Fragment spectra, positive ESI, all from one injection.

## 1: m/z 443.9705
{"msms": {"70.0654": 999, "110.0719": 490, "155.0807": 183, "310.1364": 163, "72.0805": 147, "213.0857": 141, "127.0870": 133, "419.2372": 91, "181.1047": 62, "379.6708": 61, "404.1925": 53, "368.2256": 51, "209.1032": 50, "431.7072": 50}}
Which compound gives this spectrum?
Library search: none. Formula: undetermined. Fragments with one fitting formula: 127.0870 C6H11N2O+, 72.0805 C4H10N+, 70.0654 C4H8N+. Possible markers: 70.0654 (proline immonium).

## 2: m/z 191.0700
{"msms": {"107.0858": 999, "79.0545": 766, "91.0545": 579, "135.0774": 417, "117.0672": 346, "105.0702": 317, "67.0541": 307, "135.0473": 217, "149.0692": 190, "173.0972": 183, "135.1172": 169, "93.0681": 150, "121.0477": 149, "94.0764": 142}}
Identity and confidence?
C11H11O3+; most likely C11H10O3 as [M+H]+. No structure assigned.
Assigned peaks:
- 67.0541 C5H7+
- 79.0545 C6H7+
- 91.0545 C7H7+
- 105.0702 C8H9+
- 107.0858 C8H11+

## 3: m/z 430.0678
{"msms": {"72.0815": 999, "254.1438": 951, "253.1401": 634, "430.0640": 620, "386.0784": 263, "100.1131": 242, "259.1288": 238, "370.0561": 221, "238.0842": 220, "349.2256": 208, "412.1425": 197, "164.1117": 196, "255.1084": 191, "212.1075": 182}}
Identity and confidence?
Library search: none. Formula: undetermined. Mass differences fit CO2 to 386.0784. Fragments with one fitting formula: 100.1131 C6H14N+, 72.0815 C4H10N+.

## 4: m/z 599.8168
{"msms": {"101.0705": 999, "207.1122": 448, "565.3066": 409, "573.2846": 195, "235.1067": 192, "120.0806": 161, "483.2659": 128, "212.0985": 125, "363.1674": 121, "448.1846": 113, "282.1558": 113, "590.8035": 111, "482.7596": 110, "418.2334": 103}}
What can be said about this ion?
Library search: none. Formula: undetermined. Fragments with one fitting formula: 120.0806 C8H10N+, 101.0705 C4H9N2O+. Possible markers: 120.0806 (phenylalanine immonium).

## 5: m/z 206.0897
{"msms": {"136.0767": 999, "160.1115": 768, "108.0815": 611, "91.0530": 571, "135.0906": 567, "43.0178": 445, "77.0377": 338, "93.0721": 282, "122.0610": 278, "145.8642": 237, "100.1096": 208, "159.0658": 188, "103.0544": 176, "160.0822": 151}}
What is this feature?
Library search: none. Formula: undetermined. Fragments with one fitting formula: 136.0767 C8H10NO+, 122.0610 C7H8NO+, 108.0815 C7H10N+, 43.0178 C2H3O+. Possible markers: 136.0767 (tyrosine immonium).

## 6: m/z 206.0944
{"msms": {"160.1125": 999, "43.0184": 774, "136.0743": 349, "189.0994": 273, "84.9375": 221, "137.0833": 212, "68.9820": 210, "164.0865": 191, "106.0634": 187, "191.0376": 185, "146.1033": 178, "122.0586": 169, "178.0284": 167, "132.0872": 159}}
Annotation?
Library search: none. Formula: undetermined. Fragments with one fitting formula: 43.0184 C2H3O+.

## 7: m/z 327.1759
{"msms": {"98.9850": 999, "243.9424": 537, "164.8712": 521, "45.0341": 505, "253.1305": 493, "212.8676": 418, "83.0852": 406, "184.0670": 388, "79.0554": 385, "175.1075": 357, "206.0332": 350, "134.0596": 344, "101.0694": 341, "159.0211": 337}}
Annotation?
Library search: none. Formula: undetermined. Fragments with one fitting formula: 83.0852 C6H11+, 45.0341 C2H5O+.

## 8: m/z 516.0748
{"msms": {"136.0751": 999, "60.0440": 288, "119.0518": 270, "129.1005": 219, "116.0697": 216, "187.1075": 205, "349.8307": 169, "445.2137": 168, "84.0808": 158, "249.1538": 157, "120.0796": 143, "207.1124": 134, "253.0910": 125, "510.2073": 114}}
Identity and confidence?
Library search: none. Formula: undetermined. Fragments with one fitting formula: 116.0697 C5H10NO2+, 84.0808 C5H10N+, 60.0440 C2H6NO+. Possible markers: 84.0808 (lysine or pipecolate immonium).

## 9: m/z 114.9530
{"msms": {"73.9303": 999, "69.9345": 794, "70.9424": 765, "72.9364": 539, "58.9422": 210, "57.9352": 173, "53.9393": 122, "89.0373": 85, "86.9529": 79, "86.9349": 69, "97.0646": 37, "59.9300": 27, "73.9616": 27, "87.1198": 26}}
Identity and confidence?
Likely inorganic or metal-containing ion.

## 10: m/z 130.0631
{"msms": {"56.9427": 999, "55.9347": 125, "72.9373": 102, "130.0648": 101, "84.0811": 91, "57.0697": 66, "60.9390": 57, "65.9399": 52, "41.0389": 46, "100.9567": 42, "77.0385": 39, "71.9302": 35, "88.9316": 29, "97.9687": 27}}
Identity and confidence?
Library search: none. Formula: undetermined. Fragments with one fitting formula: 57.0697 C4H9+.

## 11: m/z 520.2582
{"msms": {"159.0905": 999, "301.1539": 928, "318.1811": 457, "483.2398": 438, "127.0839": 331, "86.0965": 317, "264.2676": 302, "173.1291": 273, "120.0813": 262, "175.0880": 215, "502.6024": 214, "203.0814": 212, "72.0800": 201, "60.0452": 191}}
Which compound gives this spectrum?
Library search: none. Formula: undetermined. Fragments with one fitting formula: 120.0813 C8H10N+, 86.0965 C5H12N+, 72.0800 C4H10N+, 60.0452 C2H6NO+. Possible markers: 120.0813 (phenylalanine immonium), 86.0965 (leucine or isoleucine immonium).

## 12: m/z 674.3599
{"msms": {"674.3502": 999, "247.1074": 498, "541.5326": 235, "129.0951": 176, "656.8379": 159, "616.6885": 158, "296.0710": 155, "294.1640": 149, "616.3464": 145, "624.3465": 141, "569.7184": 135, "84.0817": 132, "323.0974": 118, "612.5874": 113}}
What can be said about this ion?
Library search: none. Formula: undetermined. Fragments with one fitting formula: 84.0817 C5H10N+. Possible markers: 84.0817 (lysine or pipecolate immonium).

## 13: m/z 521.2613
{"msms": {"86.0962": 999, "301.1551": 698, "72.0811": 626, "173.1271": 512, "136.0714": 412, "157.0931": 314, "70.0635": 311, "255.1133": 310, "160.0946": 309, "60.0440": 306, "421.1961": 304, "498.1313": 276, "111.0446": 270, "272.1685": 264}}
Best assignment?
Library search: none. Formula: undetermined. Fragments with one fitting formula: 111.0446 C6H7O2+, 86.0962 C5H12N+, 72.0811 C4H10N+, 60.0440 C2H6NO+. Possible markers: 86.0962 (leucine or isoleucine immonium).

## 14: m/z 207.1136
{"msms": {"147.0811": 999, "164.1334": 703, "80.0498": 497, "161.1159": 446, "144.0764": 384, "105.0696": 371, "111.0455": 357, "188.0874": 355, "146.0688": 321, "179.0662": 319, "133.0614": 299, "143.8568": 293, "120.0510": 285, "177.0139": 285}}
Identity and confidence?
Best ion formula, uncertain: C11H15N2O2+. Much of the strong signal is not assigned to this ion.

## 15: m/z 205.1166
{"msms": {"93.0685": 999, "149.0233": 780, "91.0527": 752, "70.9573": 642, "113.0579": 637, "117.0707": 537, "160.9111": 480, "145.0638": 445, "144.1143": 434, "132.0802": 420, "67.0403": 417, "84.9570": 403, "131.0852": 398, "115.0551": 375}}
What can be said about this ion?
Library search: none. Formula: undetermined.

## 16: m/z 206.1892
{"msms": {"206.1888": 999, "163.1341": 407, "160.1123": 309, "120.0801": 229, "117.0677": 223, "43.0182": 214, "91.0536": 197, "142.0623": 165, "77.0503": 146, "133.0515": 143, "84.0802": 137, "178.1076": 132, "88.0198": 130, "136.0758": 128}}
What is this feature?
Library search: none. Formula: undetermined. Fragments with one fitting formula: 120.0801 C8H10N+, 91.0536 C7H7+, 84.0802 C5H10N+. Possible markers: 120.0801 (phenylalanine immonium), 91.0536 (benzyl or tropylium), 84.0802 (lysine or pipecolate immonium).

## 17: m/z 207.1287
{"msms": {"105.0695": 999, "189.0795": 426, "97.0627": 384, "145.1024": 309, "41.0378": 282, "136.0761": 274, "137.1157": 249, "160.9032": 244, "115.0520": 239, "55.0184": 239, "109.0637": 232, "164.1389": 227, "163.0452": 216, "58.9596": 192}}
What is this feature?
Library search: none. Formula: undetermined.

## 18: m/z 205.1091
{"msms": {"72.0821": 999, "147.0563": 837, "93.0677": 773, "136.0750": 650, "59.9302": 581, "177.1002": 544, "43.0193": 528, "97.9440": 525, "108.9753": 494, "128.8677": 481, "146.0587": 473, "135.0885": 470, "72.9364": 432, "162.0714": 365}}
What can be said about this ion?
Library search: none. Formula: undetermined.

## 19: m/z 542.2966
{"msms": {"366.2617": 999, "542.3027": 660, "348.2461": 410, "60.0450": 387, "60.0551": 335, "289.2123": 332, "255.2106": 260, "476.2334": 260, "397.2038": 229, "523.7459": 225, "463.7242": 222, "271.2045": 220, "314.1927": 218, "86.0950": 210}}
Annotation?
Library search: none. Formula: undetermined. Mass differences fit C6H8O6 to 366.2617. Fragments with one fitting formula: 60.0450 C2H6NO+.

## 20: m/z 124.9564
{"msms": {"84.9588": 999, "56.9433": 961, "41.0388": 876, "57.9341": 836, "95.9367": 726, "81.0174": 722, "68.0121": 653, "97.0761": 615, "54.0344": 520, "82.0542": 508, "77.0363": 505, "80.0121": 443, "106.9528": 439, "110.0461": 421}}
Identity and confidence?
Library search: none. Formula: undetermined.

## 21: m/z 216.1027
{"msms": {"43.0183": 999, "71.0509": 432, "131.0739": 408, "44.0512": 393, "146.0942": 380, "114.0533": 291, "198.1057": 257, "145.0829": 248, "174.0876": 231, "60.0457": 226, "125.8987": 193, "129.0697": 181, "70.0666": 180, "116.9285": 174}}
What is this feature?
C13H14NO2+; most likely C13H13NO2 as [M+H]+. No structure assigned. Much of the strong signal is not assigned to this ion.

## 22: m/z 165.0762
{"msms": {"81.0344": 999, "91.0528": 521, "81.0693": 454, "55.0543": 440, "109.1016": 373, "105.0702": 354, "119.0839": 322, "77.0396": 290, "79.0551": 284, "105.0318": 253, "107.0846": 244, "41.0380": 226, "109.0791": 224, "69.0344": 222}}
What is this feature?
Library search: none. Formula: undetermined. Fragments with one fitting formula: 77.0396 C6H5+, 55.0543 C4H7+, 41.0380 C3H5+.

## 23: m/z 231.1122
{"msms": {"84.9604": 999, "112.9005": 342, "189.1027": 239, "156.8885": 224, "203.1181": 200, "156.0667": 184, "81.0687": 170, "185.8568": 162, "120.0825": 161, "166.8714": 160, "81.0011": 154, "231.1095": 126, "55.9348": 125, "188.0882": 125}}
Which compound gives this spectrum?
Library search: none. Formula: undetermined.

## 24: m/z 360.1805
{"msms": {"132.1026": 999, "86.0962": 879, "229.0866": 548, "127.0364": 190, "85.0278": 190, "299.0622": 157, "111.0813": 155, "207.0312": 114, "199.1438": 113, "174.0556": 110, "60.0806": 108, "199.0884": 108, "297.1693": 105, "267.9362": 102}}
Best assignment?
C20H26NO5+; most likely C20H25NO5 as [M+H]+. No structure assigned.
Assigned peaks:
- 60.0806 C3H10N+
- 85.0278 C4H5O2+
- 86.0962 C5H12N+
- 111.0813 C7H11O+
- 132.1026 C6H14NO2+
- 174.0556 C10H8NO2+
- 229.0866 C14H13O3+
Candidates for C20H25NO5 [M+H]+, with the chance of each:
- 0.29 CCCCC(NCc1c(O)ccc2c3c(c(=O)oc12)CCCC3)C(=O)O
- 0.25 CC(C)CC(NCc1c(O)ccc2c3c(c(=O)oc12)CCCC3)C(=O)O
- 0.08 CCC(C)C(NCc1c(O)ccc2c3c(c(=O)oc12)CCCC3)C(=O)O
- 0.05 CCC(C)C(NCc1c(O)ccc2c(=O)c3c(oc12)CCCC3)C(=O)O
- 0.33 something else

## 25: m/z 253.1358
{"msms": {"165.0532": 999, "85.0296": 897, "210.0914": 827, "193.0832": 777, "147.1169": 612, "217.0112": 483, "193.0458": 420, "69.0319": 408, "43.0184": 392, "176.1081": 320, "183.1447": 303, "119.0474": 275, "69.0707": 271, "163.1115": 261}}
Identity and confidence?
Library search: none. Formula: undetermined. Fragments with one fitting formula: 147.1169 C11H15+, 69.0707 C5H9+, 43.0184 C2H3O+.

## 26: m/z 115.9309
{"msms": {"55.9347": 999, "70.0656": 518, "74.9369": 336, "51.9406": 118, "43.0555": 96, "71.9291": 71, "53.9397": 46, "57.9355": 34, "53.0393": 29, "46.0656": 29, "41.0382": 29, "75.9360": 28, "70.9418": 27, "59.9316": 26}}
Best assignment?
Likely inorganic or metal-containing ion.

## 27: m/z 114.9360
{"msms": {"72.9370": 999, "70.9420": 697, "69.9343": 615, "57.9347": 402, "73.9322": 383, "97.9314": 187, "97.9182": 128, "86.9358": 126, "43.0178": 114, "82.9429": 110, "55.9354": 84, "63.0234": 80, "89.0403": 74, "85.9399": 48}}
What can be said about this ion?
Likely inorganic or metal-containing ion.

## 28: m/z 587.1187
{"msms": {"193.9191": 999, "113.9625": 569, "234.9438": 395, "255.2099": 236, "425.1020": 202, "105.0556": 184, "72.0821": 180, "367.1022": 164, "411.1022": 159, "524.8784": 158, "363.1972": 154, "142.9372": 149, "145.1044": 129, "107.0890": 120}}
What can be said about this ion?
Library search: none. Formula: undetermined.

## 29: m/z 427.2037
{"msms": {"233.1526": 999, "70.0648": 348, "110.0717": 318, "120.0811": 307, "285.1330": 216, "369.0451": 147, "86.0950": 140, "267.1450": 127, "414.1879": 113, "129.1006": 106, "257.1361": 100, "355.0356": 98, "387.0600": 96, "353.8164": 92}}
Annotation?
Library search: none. Formula: undetermined. Fragments with one fitting formula: 120.0811 C8H10N+, 70.0648 C4H8N+. Possible markers: 120.0811 (phenylalanine immonium), 70.0648 (proline immonium).

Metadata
Source: Homo sapiens
Mass spectrometer: 6545 Q-TOF LC/MS
Study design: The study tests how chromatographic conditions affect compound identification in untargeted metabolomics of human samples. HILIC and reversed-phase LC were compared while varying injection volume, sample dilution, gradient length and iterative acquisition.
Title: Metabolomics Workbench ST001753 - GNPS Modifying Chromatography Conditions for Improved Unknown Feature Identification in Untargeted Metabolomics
